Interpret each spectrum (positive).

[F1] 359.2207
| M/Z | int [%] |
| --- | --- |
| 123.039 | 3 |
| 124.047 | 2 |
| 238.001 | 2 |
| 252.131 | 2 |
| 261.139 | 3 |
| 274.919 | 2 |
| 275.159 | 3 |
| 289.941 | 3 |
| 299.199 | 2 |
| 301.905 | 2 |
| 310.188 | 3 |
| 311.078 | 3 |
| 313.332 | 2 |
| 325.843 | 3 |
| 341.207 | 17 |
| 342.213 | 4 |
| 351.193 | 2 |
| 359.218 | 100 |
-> Tentative composition C22H31O4+. A better scan would help confirm this. tR 8.9 min.

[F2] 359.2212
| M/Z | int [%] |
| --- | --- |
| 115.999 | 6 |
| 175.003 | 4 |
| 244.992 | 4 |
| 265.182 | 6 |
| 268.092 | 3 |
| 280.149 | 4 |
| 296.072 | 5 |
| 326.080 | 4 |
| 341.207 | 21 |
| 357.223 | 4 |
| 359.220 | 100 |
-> Likely formula C22H30O4 ([M+H]+, ion C22H31O4+). tR 8.9 min.

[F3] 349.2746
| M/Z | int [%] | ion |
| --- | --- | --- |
| 95.095 | 1 |  |
| 113.111 | 1 |  |
| 123.081 | 2 | C8H11O+ |
| 135.086 | 1 |  |
| 135.117 | 1 | C10H15+ |
| 137.101 | 2 |  |
| 137.134 | 1 |  |
| 163.025 | 1 |  |
| 163.112 | 1 | C11H15O+ |
| 179.143 | 20 | C12H19O+ |
| 193.168 | 1 |  |
| 212.119 | 1 |  |
| 308.700 | 1 |  |
| 332.273 | 1 |  |
| 345.127 | 1 |  |
| 349.274 | 100 | C22H37O3+ precursor |
-> Tentative composition C22H37O3+. Confidence 0.57. tR 8.3 min.

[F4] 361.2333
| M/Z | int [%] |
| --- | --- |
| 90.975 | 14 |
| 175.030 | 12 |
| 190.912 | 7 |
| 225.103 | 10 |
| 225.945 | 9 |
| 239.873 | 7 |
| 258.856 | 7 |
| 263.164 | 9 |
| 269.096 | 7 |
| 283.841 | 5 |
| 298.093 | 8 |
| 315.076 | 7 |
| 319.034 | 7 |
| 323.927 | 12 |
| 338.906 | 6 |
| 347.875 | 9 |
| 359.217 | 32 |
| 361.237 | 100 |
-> Tentative composition C20H34NaO4+. A better scan would help confirm this. tR 7.9 min.

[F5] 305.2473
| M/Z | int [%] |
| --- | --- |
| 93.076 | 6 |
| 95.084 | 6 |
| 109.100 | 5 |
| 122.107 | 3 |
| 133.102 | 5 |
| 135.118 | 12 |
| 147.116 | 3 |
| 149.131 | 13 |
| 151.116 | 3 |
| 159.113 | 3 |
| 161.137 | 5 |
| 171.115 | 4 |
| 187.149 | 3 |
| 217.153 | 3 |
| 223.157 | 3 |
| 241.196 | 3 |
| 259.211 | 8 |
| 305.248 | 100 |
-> The ion is C20H33O2+. tR 8.7 min.

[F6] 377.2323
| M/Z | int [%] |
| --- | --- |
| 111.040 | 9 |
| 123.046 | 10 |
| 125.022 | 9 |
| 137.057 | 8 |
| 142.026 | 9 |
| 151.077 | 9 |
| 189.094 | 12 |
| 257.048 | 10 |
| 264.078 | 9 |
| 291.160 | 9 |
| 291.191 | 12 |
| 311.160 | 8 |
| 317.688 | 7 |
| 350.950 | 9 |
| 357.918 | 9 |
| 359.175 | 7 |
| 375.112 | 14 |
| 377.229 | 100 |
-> Tentative composition C20H34NaO5+. A better scan would help confirm this. tR 8.0 min.

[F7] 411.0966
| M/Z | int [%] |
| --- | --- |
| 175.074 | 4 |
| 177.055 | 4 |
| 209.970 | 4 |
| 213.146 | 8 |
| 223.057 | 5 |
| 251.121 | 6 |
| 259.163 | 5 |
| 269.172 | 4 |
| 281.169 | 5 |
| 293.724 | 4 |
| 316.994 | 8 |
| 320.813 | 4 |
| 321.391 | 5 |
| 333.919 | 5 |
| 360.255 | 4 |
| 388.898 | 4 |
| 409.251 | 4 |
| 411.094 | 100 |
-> Tentative composition C20H15F3N2NaO3+. This ion alone may not settle the call. tR 8.0 min.

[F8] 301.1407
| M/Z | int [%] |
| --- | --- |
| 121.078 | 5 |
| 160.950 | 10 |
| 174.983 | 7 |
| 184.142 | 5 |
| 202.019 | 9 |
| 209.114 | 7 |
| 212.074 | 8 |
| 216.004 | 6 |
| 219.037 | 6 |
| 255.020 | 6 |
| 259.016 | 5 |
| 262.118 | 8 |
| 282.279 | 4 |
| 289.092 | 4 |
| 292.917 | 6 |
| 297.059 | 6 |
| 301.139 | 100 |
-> Tentative composition C16H22NaO4+. A better scan would help confirm this. tR 7.8 min.

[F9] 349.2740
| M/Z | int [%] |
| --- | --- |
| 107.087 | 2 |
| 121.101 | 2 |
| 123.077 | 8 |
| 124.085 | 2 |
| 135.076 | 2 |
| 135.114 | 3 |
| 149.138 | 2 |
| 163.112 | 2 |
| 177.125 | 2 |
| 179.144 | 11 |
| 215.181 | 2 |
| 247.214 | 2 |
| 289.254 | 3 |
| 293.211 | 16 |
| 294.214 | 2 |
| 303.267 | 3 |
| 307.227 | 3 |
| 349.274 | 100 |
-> Tentative composition C22H37O3+. tR 8.3 min.

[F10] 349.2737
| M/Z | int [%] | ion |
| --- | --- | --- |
| 81.072 | 4 |  |
| 92.906 | 3 |  |
| 123.081 | 12 | C8H11O+ |
| 123.117 | 5 | C9H15+ |
| 134.104 | 3 |  |
| 137.098 | 4 |  |
| 146.998 | 3 |  |
| 150.130 | 3 |  |
| 167.129 | 3 |  |
| 180.152 | 5 |  |
| 204.052 | 3 |  |
| 229.234 | 3 |  |
| 275.198 | 5 | C18H27O2+ |
| 293.207 | 24 | C18H29O3+ |
| 294.216 | 4 |  |
| 307.231 | 5 |  |
| 331.267 | 3 |  |
| 349.273 | 100 | C22H37O3+ precursor |
-> Tentative composition C22H37O3+. Confidence 0.78. tR 8.4 min.
Possible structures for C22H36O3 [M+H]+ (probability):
  tert-butyl 2-(dicyclohexylmethylidene)-3-oxopentanoate, CCC(=O)C(C(=O)OC(C)(C)C)=C(C1CCCCC1)C1CCCCC1: 0.22
  CCCCC(C)CC1(CC)C=C(CC)C2(C=C(CC(C)C)C(=O)O2)O1: 0.11
  butyl 2-(dicyclohexylmethylidene)-3-oxopentanoate, CCCCOC(=O)C(C(=O)CC)=C(C1CCCCC1)C1CCCCC1: 0.04
  other: 0.63

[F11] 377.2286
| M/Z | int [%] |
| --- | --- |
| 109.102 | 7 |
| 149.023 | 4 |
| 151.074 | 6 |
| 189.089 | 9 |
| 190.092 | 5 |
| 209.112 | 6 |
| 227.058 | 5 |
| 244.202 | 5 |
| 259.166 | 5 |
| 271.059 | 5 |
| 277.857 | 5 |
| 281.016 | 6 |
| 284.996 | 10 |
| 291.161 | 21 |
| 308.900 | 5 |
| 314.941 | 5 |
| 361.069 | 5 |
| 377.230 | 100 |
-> The ion is C20H34NaO5+. A better scan would help confirm this. tR 8.0 min.

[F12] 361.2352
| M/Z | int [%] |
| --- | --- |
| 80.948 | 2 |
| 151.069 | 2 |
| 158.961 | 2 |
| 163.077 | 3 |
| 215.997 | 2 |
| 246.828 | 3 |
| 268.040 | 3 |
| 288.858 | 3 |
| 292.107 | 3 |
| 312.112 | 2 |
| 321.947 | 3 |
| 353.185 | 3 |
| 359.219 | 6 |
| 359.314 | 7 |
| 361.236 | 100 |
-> Tentative composition C20H34NaO4+. A better scan would help confirm this. tR 7.9 min.

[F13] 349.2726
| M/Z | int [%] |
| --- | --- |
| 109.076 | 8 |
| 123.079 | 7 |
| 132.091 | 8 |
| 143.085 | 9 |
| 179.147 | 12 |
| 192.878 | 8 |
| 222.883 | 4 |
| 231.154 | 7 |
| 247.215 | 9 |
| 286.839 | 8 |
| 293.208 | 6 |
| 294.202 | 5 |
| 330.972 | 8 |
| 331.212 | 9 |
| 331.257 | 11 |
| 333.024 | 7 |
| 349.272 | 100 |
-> Tentative composition C22H37O3+. A better scan would help confirm this. tR 8.4 min.

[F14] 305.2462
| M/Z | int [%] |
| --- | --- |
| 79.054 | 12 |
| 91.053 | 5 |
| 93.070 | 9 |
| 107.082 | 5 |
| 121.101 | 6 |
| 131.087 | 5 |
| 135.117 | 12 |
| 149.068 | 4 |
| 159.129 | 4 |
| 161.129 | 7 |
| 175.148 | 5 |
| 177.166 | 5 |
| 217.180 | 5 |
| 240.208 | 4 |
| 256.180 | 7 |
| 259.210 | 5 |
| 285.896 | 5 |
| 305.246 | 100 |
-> Tentative composition C20H33O2+. tR 8.7 min.

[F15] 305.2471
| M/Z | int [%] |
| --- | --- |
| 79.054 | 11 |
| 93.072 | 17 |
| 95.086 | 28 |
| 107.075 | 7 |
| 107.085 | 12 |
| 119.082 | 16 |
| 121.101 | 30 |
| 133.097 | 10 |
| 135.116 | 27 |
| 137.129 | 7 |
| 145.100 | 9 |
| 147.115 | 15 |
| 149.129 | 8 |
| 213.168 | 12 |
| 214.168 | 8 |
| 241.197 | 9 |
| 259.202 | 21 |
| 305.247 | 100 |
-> The ion is C20H33O2+. tR 8.7 min.

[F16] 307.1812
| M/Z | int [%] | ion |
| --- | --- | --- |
| 130.051 | 2 |  |
| 145.099 | 2 | C11H13+ |
| 147.055 | 10 | C8H7N2O+ |
| 147.112 | 2 |  |
| 149.092 | 2 |  |
| 161.130 | 27 | C12H17+ |
| 162.136 | 2 |  |
| 217.203 | 2 |  |
| 223.025 | 1 |  |
| 279.086 | 2 |  |
| 282.059 | 3 |  |
| 285.700 | 1 |  |
| 286.007 | 1 |  |
| 289.927 | 1 |  |
| 291.225 | 1 |  |
| 305.141 | 1 |  |
| 307.180 | 100 | C20H23N2O+ precursor |
-> The ion is C20H23N2O+. A better scan would help confirm this. Confidence 0.98. tR 8.3 min.

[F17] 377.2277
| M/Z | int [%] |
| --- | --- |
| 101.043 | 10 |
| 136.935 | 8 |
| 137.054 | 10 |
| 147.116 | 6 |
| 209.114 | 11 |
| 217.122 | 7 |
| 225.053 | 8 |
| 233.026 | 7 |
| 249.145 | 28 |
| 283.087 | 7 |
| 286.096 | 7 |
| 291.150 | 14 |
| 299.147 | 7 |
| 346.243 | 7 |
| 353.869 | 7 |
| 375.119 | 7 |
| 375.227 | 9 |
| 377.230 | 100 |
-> The ion is C20H34NaO5+. A better scan would help confirm this. tR 8.0 min.

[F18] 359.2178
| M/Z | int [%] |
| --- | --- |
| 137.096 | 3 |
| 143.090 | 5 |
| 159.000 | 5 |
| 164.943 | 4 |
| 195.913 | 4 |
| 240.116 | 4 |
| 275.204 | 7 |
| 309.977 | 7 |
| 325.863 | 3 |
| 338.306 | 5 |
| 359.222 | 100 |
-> Tentative composition C20H32NaO4+. A better scan would help confirm this. tR 8.3 min.

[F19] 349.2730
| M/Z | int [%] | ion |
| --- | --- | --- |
| 111.117 | 1 | C8H15+ |
| 113.065 | 1 |  |
| 123.085 | 2 |  |
| 133.103 | 1 |  |
| 148.902 | 1 |  |
| 162.134 | 1 |  |
| 167.140 | 1 |  |
| 179.098 | 2 |  |
| 179.144 | 16 | C12H19O+ |
| 180.144 | 3 |  |
| 193.160 | 1 | C13H21O+ |
| 203.139 | 1 |  |
| 218.915 | 1 |  |
| 233.187 | 1 | C16H25O+ |
| 234.187 | 2 |  |
| 294.220 | 1 |  |
| 331.268 | 2 |  |
| 349.274 | 100 | C22H37O3+ precursor |
-> Tentative composition C22H37O3+. Confidence 0.74. tR 8.3 min.

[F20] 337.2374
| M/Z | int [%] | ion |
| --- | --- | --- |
| 79.054 | 9 | C6H7+ |
| 83.090 | 10 |  |
| 121.065 | 8 | C8H9O+ |
| 125.100 | 9 |  |
| 163.083 | 10 |  |
| 167.040 | 8 |  |
| 189.127 | 10 | C13H17O+ |
| 215.180 | 8 | C16H23+ |
| 217.143 | 9 | C11H21O4+ |
| 223.132 | 33 | C13H19O3+ |
| 232.138 | 8 |  |
| 276.878 | 8 |  |
| 278.097 | 10 |  |
| 282.862 | 9 |  |
| 291.197 | 100 | C18H27O3+ |
| 292.197 | 14 |  |
| 319.234 | 13 |  |
| 320.225 | 8 |  |
-> Tentative composition C20H33O4+. Confidence 0.88. tR 8.4 min.

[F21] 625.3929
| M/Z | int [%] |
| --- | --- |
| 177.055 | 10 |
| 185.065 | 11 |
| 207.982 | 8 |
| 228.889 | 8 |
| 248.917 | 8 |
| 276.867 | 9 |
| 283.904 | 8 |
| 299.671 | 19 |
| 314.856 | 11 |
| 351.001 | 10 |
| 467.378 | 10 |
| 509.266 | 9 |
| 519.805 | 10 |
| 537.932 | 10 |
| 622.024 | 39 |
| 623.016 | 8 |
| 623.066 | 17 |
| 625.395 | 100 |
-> The ion is C32H58NaO10+. This ion alone may not settle the call. tR 7.6 min.

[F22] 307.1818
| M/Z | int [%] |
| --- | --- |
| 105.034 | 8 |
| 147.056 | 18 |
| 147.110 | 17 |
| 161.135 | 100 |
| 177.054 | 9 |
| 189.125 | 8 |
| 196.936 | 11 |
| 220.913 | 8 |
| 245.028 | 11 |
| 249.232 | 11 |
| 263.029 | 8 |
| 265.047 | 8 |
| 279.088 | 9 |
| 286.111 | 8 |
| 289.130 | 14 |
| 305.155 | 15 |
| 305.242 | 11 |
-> Tentative composition C20H23N2O+. tR 8.3 min.

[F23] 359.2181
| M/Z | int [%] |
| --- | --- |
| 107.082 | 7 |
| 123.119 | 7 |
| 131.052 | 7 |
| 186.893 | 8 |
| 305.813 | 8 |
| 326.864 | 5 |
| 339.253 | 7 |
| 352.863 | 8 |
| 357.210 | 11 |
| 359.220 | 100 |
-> Tentative composition C20H32NaO4+. This ion alone may not settle the call. tR 8.6 min.

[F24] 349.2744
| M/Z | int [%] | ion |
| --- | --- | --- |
| 137.131 | 2 | C10H17+ |
| 151.148 | 1 | C11H19+ |
| 177.019 | 2 |  |
| 179.143 | 22 | C12H19O+ |
| 180.144 | 4 |  |
| 193.162 | 1 |  |
| 194.172 | 2 |  |
| 207.151 | 1 |  |
| 261.177 | 2 |  |
| 262.968 | 1 |  |
| 289.163 | 1 |  |
| 292.880 | 1 |  |
| 293.218 | 4 |  |
| 303.946 | 2 |  |
| 307.222 | 1 |  |
| 330.283 | 2 |  |
| 334.046 | 1 |  |
| 349.274 | 100 | C22H37O3+ precursor |
-> Tentative composition C22H37O3+. Confidence 0.55. tR 8.3 min.
Possible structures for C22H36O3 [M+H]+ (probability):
  12,15-Epoxy-13,14-dimethyleicosa-10,12,14-trienoic acid, CCCCCc1oc(C=CCCCCCCCCC(=O)O)c(C)c1C: 0.22
  C=CC(=O)CCC1(C)C(C)CCC(C)(C)C1(C)CCOC(=O)C(=C)C: 0.03
  other: 0.75

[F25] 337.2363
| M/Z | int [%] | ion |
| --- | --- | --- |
| 107.081 | 6 |  |
| 111.081 | 5 | C7H11O+ |
| 133.102 | 6 | C10H13+ |
| 147.080 | 5 | C10H11O+ |
| 147.114 | 6 |  |
| 149.129 | 12 |  |
| 176.119 | 6 |  |
| 187.154 | 6 |  |
| 207.133 | 6 |  |
| 223.133 | 8 | C13H19O3+ |
| 252.076 | 6 |  |
| 273.186 | 7 | C18H25O2+ |
| 291.194 | 100 | C18H27O3+ |
| 292.201 | 19 |  |
| 319.230 | 11 |  |
| 319.254 | 6 |  |
| 320.230 | 9 |  |
| 322.079 | 7 |  |
-> Likely formula C20H32O4 ([M+H]+, ion C20H33O4+). Confidence 0.86. tR 8.3 min.

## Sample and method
Sample origin: Citrus sinensis
MS platform: maXis 4G
This injection: extract: ethanol (100%); material: leaf
Title: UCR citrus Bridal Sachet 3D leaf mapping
